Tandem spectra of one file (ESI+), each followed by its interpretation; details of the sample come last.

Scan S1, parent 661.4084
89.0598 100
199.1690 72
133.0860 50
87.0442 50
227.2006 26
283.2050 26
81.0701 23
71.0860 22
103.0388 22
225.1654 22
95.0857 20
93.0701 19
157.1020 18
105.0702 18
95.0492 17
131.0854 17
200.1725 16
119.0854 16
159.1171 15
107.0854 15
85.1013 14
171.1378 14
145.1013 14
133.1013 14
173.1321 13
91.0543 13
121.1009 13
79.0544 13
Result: Small ions: 103.0388 C4H7O3+, 89.0598 C4H9O2+, 87.0442 C4H7O2+, 81.0701 C6H9+, 71.0860 C5H11+. Often a marker: 89.0598 (polyethylene glycol unit); isomers are possible. Retention 5.9 min.

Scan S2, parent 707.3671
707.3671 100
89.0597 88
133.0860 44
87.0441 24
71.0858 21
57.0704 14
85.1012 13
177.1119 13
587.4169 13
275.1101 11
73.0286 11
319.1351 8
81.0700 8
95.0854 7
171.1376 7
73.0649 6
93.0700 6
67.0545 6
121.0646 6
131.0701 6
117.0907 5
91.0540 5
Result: Formula candidates: C34H59O13S+ (100% of fragment height). The first would be C34H58O13S as [M+H]+. If C34H59O13S+: fragment formulas: 89.0597 C4H9O2+, 87.0441 C4H7O2+. Retention 6.0 min.

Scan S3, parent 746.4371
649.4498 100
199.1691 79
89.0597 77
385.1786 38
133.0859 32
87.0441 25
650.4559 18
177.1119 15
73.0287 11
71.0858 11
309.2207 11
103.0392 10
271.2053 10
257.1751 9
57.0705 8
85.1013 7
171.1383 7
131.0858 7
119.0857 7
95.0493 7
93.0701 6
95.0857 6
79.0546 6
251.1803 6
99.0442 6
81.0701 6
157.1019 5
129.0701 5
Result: Small ions: 103.0392 C4H7O3+, 89.0597 C4H9O2+, 87.0441 C4H7O2+, 73.0287 C3H5O2+, 71.0858 C5H11+. Often a marker: 89.0597 (polyethylene glycol unit); isomers are possible. Retention 6.0 min.

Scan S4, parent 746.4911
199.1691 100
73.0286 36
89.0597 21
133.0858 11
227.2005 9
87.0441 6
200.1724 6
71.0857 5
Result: Small ions: 89.0597 C4H9O2+, 87.0441 C4H7O2+, 73.0286 C3H5O2+. Often a marker: 89.0597 (polyethylene glycol unit); isomers are possible. Retention 6.3 min.

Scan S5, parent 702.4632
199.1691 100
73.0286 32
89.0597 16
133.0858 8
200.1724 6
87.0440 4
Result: Formula candidates: C33H68NO14+ (92% of fragment height). The first would be C33H64O14 as [M+NH4]+. If C33H68NO14+: peaks explained: 199.1691 C12H23O2+, 89.0597 C4H9O2+, 87.0440 C4H7O2+, 73.0286 C3H5O2+. Retention 6.3 min.

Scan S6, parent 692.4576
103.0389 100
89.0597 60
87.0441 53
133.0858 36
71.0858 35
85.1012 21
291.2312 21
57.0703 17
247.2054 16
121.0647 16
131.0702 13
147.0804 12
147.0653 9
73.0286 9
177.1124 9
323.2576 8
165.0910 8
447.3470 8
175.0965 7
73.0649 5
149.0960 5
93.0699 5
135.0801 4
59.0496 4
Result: Peaks explained: 103.0389 C4H7O3+, 89.0597 C4H9O2+. [M+NH4]+ of C35H62O12; a weak lead is CCCCCCCCCc1ccc(OCCOCCOCCOCCOCCOCCOCCOCCOCCOCC(=O)O)cc1 or something close to it. Retention 6.7 min.
Possible structures for C35H62O12 [M+NH4]+ (probability): CCCCCCCCCc1ccc(OCCOCCOCCOCCOCCOCCOCCOCCOCCOCC(=O)O)cc1, p=42%; CCC(C)CCC(CC)c1ccc(OCCOCCOCCOCCOCCOCCOCCOCCOCCOCC(=O)O)cc1, p=6%; none of these, p=52%

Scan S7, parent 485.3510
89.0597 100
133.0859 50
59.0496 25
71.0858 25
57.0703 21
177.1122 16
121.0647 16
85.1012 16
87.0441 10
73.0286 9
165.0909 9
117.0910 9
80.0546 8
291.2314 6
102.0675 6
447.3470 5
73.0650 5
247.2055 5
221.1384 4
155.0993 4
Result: Small ions: 121.0647 C8H9O+, 89.0597 C4H9O2+, 71.0858 C5H11+, 59.0496 C3H7O+, 57.0703 C4H9+. Often a marker: 89.0597 (polyethylene glycol unit); isomers are possible. Retention 6.8 min.

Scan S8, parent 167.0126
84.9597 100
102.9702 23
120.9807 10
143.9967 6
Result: Likely calcium adduct ion: CaC5H7N2O2+. Retention 6.8 min.

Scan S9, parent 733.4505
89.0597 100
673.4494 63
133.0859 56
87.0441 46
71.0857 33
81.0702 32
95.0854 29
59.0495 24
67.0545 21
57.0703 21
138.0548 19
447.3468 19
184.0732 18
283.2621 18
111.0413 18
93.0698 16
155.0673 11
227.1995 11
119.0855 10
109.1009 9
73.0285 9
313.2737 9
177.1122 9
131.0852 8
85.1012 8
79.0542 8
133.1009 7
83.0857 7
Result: Formula candidates: C39H66NaO11+ (92% of fragment height). Small ions: 95.0854 C7H11+, 89.0597 C4H9O2+, 87.0441 C4H7O2+, 81.0702 C6H9+, 71.0857 C5H11+. Often a marker: 89.0597 (polyethylene glycol unit); isomers are possible. Retention 8.0 min.

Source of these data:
Sample origin: Homo sapiens
MS platform: Q Exactive
Study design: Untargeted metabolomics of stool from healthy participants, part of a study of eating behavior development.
Material: stool
Extract: ethanol-water (9:1)
Clinical group: healthy
Method: C18 RP-UHPLC, Q Exactive, positive mode
Dataset: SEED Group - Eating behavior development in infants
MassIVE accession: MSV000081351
